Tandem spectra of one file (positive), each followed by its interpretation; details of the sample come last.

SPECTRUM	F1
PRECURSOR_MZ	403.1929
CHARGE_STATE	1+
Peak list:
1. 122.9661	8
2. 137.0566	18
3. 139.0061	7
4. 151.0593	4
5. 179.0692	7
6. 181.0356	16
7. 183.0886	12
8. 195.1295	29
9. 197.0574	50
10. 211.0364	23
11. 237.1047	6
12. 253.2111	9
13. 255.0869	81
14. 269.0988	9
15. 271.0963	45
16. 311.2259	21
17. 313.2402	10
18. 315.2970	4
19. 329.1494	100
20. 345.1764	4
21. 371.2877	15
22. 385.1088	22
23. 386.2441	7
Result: Ion formula probably C17H32NaO9+. A better scan would help confirm this. Much of the strong signal is not assigned to this ion. tR 4.9 min.

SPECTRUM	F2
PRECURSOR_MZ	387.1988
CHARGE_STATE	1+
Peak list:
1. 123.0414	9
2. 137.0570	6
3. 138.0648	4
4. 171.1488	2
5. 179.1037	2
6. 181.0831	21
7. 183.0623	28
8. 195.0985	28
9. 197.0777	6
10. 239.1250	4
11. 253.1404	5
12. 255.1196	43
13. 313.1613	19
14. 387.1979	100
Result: Ion C17H32NaO8+, likely [M+Na]+ of C17H32O8; structure open. tR 4.2 min.
Annotated peaks: 123.0414 C5H8NaO2+; 137.0570 C6H10NaO2+; 179.1037 C9H16NaO2+; 181.0831 C8H14NaO3+; 183.0623 C7H12NaO4+; 195.0985 C9H16NaO3+; 197.0777 C8H14NaO4+; 239.1250 C11H20NaO4+; 253.1404 C12H22NaO4+; 255.1196 C11H20NaO5+; 387.1979 precursor

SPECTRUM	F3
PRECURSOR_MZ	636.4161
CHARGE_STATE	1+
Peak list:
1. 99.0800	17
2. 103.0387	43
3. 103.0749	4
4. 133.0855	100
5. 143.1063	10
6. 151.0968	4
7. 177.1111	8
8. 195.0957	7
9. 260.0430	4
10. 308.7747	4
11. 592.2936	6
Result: Ion formula probably C28H62NO14+. tR 4.5 min.
Annotated peaks: 99.0800 C6H11O+; 103.0387 C4H7O3+; 103.0749 C5H11O2+; 133.0855 C6H13O3+; 143.1063 C8H15O2+; 151.0968 C6H15O4+; 177.1111 C8H17O4+
Chance of each structure for C28H58O14 [M+NH4]+: OCCOCCOCCOCCOCCOCCOCCCCOCCOCCOCCOCCOCCOCCO (in silico), p=0.08; OCCOCCOCCOCCOCCOCCCCOCCOCCOCCOCCOCCOCCOCCO (in silico), p=0.03; not listed, p=0.89

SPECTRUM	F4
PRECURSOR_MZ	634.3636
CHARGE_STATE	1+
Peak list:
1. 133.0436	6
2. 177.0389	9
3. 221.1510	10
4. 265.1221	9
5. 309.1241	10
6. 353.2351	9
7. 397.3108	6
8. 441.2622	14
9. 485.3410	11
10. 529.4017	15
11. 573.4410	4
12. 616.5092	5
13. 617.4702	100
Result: Ion formula C27H56NO15+; adduct and structure open. A better scan would help confirm this. Much of the strong signal is not assigned to this ion. tR 4.8 min.

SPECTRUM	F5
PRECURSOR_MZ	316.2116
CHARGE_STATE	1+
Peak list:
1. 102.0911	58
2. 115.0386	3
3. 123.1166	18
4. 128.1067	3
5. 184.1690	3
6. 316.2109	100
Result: Ion C16H30NO5+, likely [M+H]+ of C16H29NO5; structure open. Class: Fatty Acyls. tR 4.9 min.
Annotated peaks: 102.0911 C5H12NO+; 115.0386 C5H7O3+; 123.1166 C9H15+; 128.1067 C7H14NO+; 184.1690 C11H22NO+; 316.2109 precursor
Chance of each structure for C16H29NO5 [M+H]+: COC(=O)CCC(=O)OCCN1C(C)(C)CC(O)CC1(C)C, p=0.11; CC1(C)CC(OC(=O)CCCC(=O)O)CC(C)(C)N1CCO (in silico), p=0.03; COC(=O)CCC(=O)OC1CC(C)(C)N(CCO)C(C)(C)C1 (in silico), p=0.03; not listed, p=0.83

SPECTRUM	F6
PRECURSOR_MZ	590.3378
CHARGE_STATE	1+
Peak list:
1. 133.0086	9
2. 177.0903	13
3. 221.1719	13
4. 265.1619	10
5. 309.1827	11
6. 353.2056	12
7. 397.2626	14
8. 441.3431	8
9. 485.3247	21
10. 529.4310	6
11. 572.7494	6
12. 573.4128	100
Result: Ion formula C25H52NO14+; adduct and structure open. A better scan would help confirm this. Much of the strong signal is not assigned to this ion. tR 4.7 min.

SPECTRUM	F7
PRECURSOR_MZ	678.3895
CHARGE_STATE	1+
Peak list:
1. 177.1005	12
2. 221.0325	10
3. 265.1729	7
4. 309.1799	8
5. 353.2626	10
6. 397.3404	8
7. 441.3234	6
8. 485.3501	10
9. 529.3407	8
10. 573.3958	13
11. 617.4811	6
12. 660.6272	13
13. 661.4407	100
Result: Ion formula C29H60NO16+; adduct and structure open. A better scan would help confirm this. Much of the strong signal is not assigned to this ion. tR 4.9 min.

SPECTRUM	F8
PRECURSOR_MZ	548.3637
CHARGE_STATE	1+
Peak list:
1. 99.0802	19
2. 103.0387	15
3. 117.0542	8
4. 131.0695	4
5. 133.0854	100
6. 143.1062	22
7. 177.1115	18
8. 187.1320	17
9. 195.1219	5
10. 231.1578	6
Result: Ion C24H54NO12+, likely [M+NH4]+ of C24H50O12; structure open. Class: Organooxygen compounds. tR 4.3 min.
Annotated peaks: 99.0802 C6H11O+; 103.0387 C4H7O3+; 117.0542 C5H9O3+; 131.0695 C6H11O3+; 133.0854 C6H13O3+; 143.1062 C8H15O2+; 177.1115 C8H17O4+; 187.1320 C10H19O3+; 195.1219 C8H19O5+; 231.1578 C12H23O4+

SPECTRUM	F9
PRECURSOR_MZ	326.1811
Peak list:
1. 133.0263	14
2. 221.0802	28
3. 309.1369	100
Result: Ion formula C13H28NO8+; adduct and structure open. A better scan would help confirm this. Much of the strong signal is not assigned to this ion. tR 4.2 min.

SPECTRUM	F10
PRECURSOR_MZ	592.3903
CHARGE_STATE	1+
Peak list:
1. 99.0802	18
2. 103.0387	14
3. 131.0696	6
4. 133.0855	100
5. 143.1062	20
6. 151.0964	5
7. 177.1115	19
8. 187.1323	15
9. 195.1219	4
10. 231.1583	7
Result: Ion formula probably C26H58NO13+. tR 4.3 min.
Annotated peaks: 99.0802 C6H11O+; 103.0387 C4H7O3+; 131.0696 C6H11O3+; 133.0855 C6H13O3+; 143.1062 C8H15O2+; 151.0964 C6H15O4+; 177.1115 C8H17O4+; 187.1323 C10H19O3+; 195.1219 C8H19O5+; 231.1583 C12H23O4+
Chance of each structure for C26H54O13 [M+NH4]+: OCCOCCOCCOCCOCCOCCCCOCCOCCOCCOCCOCCOCCO, p=0.15; not listed, p=0.85

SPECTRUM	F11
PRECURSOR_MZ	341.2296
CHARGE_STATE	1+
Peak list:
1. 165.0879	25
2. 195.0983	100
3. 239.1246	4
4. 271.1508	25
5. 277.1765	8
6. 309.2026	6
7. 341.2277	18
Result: Tentative formulas, best first: C17H34NaO5+ 0.10. tR 4.4 min.

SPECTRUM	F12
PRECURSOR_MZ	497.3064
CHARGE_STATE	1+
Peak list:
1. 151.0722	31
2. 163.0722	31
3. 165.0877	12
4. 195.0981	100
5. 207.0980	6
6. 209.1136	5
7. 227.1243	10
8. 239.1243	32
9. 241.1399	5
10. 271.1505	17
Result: Tentative formulas, best first: C22H45N2O10+ 0.09. tR 4.6 min.

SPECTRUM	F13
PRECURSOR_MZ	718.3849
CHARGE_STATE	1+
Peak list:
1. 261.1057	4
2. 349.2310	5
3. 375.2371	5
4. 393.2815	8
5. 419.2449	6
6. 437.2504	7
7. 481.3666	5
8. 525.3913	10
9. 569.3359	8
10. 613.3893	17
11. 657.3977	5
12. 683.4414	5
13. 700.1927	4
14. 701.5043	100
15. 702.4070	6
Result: Ion formula probably C31H60NO17+. A better scan would help confirm this. Much of the strong signal is not assigned to this ion. tR 4.8 min.

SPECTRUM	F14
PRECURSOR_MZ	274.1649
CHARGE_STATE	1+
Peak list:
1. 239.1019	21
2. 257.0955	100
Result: Ion formula C13H24NO5+; adduct and structure open. A better scan would help confirm this. Much of the strong signal is not assigned to this ion. tR 4.5 min.

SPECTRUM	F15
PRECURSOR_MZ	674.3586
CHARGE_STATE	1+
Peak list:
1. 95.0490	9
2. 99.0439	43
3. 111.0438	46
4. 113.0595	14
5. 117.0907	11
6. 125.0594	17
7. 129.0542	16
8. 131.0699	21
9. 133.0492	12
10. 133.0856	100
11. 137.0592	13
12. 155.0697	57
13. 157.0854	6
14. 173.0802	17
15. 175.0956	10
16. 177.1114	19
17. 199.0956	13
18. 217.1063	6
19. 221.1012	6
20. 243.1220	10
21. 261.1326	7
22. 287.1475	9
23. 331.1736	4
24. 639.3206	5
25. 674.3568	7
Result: Ion C29H56NO16+, likely [M+NH4]+ of C29H52O16; structure open. tR 4.7 min.
Annotated peaks: 95.0490 C6H7O+; 99.0439 C5H7O2+; 111.0438 C6H7O2+; 113.0595 C6H9O2+; 117.0907 C6H13O2+; 125.0594 C7H9O2+; 129.0542 C6H9O3+; 131.0699 C6H11O3+; 133.0492 C5H9O4+; 133.0856 C6H13O3+; 137.0592 C8H9O2+; 155.0697 C8H11O3+; 157.0854 C8H13O3+; 173.0802 C8H13O4+; 175.0956 C8H15O4+; 177.1114 C8H17O4+; 199.0956 C10H15O4+; 217.1063 C10H17O5+; 221.1012 C9H17O6+; 243.1220 C12H19O5+; 261.1326 C12H21O6+; 287.1475 C14H23O6+; 331.1736 C16H27O7+; 639.3206 C29H51O15+ (H2O + NH3 lost); 674.3568 precursor

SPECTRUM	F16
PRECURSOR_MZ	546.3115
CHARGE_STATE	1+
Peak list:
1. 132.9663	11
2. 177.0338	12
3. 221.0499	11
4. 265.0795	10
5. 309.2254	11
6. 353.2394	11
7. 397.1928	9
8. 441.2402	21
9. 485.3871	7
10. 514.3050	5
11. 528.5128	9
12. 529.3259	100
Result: Ion formula probably C23H48NO13+. A better scan would help confirm this. Much of the strong signal is not assigned to this ion. tR 4.8 min.

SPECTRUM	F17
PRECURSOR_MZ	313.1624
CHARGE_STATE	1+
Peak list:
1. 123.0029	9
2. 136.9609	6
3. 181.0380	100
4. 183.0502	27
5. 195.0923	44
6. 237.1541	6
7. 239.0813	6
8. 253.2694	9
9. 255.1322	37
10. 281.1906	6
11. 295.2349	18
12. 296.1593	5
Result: Ion formula probably C14H26NaO6+. A better scan would help confirm this. Much of the strong signal is not assigned to this ion. tR 4.2 min.

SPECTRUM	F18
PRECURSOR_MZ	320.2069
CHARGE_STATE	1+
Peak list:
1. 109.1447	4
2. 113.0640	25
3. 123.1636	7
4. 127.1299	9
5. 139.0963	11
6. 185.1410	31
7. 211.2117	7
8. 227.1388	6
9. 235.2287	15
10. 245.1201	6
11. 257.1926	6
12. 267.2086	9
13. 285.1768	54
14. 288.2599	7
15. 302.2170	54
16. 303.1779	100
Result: Ion formula C15H30NO6+; adduct and structure open. A better scan would help confirm this. tR 4.6 min.

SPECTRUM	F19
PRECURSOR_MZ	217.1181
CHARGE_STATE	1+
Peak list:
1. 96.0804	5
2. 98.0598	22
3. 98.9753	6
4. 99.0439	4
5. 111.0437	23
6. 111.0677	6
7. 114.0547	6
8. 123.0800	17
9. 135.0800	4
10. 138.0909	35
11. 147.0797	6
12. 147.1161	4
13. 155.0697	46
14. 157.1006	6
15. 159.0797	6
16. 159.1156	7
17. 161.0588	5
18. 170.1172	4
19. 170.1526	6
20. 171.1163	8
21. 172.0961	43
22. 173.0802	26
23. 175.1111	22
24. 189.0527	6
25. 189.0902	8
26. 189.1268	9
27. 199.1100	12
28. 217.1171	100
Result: Ion C9H17N2O4+, likely [M+H]+ of C9H16N2O4; structure open. tR 4.1 min.
Annotated peaks: 96.0804 C6H10N+; 98.0598 C5H8NO+; 99.0439 C5H7O2+; 111.0437 C6H7O2+; 114.0547 C5H8NO2+; 123.0800 C8H11O+ (CH6N2O3 lost); 138.0909 C8H12NO+ (CH5NO3 lost); 155.0697 C8H11O3+ (CH6N2O lost); 172.0961 C8H14NO3+ (CH3NO lost); 173.0802 C8H13O4+ (CH4N2 lost); 217.1171 precursor

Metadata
Organism: Homo sapiens
Instrument: LTQ Orbitrap Velos
Time: 12 h
Material: primary lung fibroblasts
Method: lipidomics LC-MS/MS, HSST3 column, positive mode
Treatment: mock infection (control)
Study: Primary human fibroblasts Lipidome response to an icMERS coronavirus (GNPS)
